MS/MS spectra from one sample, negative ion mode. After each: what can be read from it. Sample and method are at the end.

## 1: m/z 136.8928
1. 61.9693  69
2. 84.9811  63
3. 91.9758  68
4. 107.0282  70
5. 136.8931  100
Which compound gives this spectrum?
Reads as inorganic or metal-containing ion. The spectrum may be mixed. RT 32.1 min. Energy setting: 53.

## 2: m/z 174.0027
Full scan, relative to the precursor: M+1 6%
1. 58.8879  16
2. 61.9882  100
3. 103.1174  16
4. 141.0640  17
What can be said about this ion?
Reads as inorganic or metal-containing ion. RT 26.9 min. Energy setting: 53.

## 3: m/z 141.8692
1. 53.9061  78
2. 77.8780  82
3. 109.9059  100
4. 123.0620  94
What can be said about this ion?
Reads as inorganic or metal-containing ion. RT 31.4 min. Energy setting: 53.

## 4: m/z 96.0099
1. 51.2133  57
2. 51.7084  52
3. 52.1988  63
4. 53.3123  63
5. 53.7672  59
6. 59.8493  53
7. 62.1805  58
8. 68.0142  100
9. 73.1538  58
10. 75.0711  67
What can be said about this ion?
Best ion formula, uncertain: C4H2NO2-. Much of the strong signal is not assigned to this ion. RT 26.0 min. Energy setting: 53.

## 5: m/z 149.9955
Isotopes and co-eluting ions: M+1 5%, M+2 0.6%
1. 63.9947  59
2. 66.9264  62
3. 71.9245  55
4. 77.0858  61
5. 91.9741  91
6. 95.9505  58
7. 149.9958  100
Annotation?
Reads as inorganic or metal-containing ion. RT 27.8 min. Energy setting: 53.

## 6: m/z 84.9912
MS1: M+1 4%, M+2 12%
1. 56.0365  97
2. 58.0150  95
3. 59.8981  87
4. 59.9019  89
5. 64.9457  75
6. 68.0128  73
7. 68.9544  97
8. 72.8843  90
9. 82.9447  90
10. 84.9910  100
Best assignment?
Reads as inorganic or metal-containing ion. RT 31.5 min. Energy setting: 53.

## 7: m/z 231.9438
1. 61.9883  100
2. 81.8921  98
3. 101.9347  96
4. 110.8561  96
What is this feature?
Reads as inorganic or metal-containing ion. The spectrum may be mixed. RT 31.4 min. Energy setting: 53.

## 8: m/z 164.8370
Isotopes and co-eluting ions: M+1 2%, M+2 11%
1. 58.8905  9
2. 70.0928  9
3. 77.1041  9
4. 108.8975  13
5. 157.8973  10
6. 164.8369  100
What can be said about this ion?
Reads as inorganic or metal-containing ion. RT 27.5 min. Energy setting: 53.

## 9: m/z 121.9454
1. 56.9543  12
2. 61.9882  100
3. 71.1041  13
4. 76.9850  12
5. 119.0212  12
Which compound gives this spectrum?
Reads as inorganic or metal-containing ion. RT 29.5 min. Energy setting: 53.

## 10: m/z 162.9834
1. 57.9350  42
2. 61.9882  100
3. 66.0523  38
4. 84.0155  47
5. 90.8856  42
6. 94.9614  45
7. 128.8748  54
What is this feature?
Reads as inorganic or metal-containing ion. The spectrum may be mixed. RT 32.9 min. Energy setting: 53.

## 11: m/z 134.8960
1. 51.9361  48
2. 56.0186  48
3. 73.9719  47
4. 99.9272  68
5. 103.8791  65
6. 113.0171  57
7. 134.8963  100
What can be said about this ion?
Reads as inorganic or metal-containing ion. The spectrum may be mixed. RT 29.5 min. Energy setting: 53.

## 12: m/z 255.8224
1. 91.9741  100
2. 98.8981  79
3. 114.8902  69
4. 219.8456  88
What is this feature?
Reads as inorganic or metal-containing ion. RT 32.4 min. Energy setting: 53.

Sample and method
Organism or sample type: Rattus norvegicus
Instrument: Thermo Q Exactive Orbitrap
Health: control (group housed)
Material: serum
Treatment: vehicle (saline)
Time: 3 weeks treatment
Sample: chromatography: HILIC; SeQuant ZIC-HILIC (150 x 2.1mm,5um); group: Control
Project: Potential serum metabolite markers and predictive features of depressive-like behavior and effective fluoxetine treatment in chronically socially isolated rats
